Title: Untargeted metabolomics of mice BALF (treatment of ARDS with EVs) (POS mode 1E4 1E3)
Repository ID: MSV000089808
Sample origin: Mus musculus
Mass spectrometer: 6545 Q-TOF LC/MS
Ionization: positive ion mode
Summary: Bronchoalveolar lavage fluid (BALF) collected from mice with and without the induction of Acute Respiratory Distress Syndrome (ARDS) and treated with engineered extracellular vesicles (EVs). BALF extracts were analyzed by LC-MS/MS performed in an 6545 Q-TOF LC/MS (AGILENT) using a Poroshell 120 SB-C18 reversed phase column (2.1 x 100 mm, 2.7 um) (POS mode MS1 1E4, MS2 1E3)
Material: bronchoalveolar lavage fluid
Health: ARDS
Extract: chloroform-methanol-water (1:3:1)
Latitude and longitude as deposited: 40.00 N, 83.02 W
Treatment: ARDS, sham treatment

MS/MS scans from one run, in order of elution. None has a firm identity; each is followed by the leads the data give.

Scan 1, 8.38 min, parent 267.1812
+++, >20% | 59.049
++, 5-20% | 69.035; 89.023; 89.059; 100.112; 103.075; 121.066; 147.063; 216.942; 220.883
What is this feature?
[M+H]+ of C12H26O6; probably 2,5,8,11,14,17-Hexaoxaoctadecane, COCCOCCOCCOCCOCCOC or a near isomer. (p = 0.75).
Structure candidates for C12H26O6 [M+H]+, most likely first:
  2,5,8,11,14,17-Hexaoxaoctadecane, COCCOCCOCCOCCOCCOC (43%)
  other (57%)
Fragment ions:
  103.075 C5H11O2+
  89.059 C4H9O2+
  89.023 C3H5O3+
  59.049 C3H7O+

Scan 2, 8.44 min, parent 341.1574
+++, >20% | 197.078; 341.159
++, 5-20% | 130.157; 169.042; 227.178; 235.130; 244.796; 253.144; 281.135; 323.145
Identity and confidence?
Neutral losses: H2O to 323.145, C2H4O2 to 281.135.

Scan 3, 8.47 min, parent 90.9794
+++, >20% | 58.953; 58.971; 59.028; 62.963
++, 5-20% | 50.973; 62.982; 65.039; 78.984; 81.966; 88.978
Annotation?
Likely inorganic or metal-containing ion. (p = 0.80)

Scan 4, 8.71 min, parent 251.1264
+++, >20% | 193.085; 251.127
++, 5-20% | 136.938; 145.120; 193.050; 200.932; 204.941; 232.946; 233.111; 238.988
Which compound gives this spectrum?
Tentative composition C12H20NaO4+.

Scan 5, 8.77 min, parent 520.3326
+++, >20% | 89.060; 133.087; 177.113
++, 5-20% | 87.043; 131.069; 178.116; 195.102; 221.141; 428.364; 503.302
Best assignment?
[M+NH4]+ of C22H46O12; best candidate, uncertain: undecaethylene glycol, OCCOCCOCCOCCOCCOCCOCCOCCOCCOCCOCCO. This ion alone may not settle the call. (p = 0.51).
Fragment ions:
  195.102 C11H15O3+
  177.113 C8H17O4+
  131.069 C6H11O3+
  89.060 C4H9O2+

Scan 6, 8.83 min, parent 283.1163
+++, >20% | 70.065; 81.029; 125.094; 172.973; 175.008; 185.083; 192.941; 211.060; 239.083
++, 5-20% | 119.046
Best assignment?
Unknown.

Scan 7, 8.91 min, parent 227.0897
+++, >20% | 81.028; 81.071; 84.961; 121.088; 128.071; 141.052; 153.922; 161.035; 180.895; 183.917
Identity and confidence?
No confident match or formula.

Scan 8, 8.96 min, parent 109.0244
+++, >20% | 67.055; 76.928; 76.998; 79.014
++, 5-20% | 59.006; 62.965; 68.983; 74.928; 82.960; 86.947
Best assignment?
Neutral losses: CH2O to 79.014, CH4O to 76.998.

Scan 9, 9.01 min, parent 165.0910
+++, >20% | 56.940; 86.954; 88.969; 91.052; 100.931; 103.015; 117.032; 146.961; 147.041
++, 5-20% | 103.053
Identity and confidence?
Tentative composition C10H13O2+. A better scan would help confirm this. Much of the strong signal is not assigned to this ion.

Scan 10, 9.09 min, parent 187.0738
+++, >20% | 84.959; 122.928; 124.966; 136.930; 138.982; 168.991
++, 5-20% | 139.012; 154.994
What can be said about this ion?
Tentative composition C10H12NaO2+. This ion alone may not settle the call. Much of the strong signal is not assigned to this ion.

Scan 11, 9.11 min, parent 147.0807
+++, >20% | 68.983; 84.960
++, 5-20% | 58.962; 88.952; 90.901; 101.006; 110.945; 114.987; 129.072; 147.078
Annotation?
Tentative composition C10H11O+. Much of the strong signal is not assigned to this ion.

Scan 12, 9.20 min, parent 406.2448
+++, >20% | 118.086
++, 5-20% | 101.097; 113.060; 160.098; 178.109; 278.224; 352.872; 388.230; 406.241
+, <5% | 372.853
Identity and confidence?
Unassigned.

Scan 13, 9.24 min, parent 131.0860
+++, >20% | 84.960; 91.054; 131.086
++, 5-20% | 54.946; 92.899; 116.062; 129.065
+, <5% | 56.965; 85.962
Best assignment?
Tentative composition C10H11+. The call may need more than this one scan. Much of the strong signal is not assigned to this ion.

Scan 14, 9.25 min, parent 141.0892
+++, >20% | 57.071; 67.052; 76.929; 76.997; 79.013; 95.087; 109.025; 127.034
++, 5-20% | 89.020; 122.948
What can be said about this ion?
Unassigned.

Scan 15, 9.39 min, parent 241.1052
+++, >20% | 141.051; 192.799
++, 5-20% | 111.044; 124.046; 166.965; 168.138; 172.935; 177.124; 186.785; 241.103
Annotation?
Unassigned.

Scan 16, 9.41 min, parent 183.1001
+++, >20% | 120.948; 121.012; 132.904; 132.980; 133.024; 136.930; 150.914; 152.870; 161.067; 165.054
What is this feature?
Unassigned.

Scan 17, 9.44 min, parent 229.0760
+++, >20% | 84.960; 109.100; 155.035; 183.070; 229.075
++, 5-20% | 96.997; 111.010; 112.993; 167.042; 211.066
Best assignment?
Likely calcium adduct ion: CaC9H17O4+. (p = 0.60)

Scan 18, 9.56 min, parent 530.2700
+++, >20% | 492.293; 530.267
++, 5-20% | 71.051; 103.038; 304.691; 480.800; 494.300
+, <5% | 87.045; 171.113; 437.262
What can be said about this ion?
Not annotated.

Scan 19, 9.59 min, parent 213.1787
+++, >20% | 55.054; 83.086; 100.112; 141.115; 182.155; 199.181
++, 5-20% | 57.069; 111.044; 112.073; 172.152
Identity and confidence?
Not annotated.

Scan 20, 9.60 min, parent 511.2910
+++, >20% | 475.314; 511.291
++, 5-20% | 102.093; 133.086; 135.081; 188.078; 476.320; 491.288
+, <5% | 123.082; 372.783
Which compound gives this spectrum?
Neutral losses: HCl to 475.314.

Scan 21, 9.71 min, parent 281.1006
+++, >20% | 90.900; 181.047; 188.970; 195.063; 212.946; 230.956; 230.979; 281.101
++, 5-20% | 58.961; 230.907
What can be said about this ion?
Unknown.

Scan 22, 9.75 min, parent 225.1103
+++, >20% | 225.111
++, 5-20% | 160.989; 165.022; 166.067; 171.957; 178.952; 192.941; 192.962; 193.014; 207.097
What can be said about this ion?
Unassigned.

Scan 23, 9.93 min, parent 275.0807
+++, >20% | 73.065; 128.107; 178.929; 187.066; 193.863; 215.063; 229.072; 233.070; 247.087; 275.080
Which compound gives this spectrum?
Neutral losses: C2H2O to 233.070.

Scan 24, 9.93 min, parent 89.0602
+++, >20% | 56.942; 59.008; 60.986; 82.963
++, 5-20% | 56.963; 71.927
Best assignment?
The ion is C4H9O2+. A better scan would help confirm this. Much of the strong signal is not assigned to this ion.

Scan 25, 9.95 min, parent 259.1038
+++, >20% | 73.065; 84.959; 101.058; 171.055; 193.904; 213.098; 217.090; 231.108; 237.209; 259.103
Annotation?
Neutral losses: CO to 231.108, CH2O2 to 213.098.

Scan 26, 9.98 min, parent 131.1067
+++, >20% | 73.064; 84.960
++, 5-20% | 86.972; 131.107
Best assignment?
Ion C7H15O2+, likely [M+H]+ of C7H14O2; structure open.

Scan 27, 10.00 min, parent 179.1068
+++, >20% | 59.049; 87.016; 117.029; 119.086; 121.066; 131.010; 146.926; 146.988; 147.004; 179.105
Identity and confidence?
Ion C11H15O2+, likely [M+H]+ of C11H14O2; structure open. Much of the strong signal is not assigned to this ion.

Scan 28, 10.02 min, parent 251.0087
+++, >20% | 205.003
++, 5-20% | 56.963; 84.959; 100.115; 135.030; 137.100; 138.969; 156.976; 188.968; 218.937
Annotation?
Candidate ion formulas, none certain: C4H13O8P2+ (score 0.16, explains 34%). Neutral losses: CH2O2 to 205.003.

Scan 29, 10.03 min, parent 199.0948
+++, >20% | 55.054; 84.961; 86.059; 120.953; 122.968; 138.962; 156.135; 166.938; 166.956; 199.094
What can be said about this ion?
The ion is C8H16NaO4+. This ion alone may not settle the call. Much of the strong signal is not assigned to this ion.

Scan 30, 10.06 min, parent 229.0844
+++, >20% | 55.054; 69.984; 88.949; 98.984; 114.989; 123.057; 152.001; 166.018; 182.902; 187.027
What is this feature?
Tentative composition C12H14NaO3+. This ion alone may not settle the call. Much of the strong signal is not assigned to this ion.

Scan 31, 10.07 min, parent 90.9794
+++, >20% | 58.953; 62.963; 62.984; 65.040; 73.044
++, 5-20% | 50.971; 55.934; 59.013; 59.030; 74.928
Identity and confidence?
Likely inorganic or metal-containing ion. (p = 0.80)

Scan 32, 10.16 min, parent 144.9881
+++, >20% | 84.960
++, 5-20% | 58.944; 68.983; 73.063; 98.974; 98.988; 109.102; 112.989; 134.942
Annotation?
Likely inorganic or metal-containing ion. A better scan would help confirm this. (p = 0.59)

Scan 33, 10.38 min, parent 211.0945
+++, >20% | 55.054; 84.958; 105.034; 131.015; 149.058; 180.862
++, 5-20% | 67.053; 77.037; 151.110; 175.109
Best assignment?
Tentative composition C9H16NaO4+. This ion alone may not settle the call. (p = 0.57).
Fragment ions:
  149.058 C7H10NaO2+ loss of C2H6O2
  105.034 C7H5O+
  55.054 C4H7+

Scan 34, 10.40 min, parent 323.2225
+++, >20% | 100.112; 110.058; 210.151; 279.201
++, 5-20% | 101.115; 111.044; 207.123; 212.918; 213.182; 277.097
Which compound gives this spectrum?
Unknown.
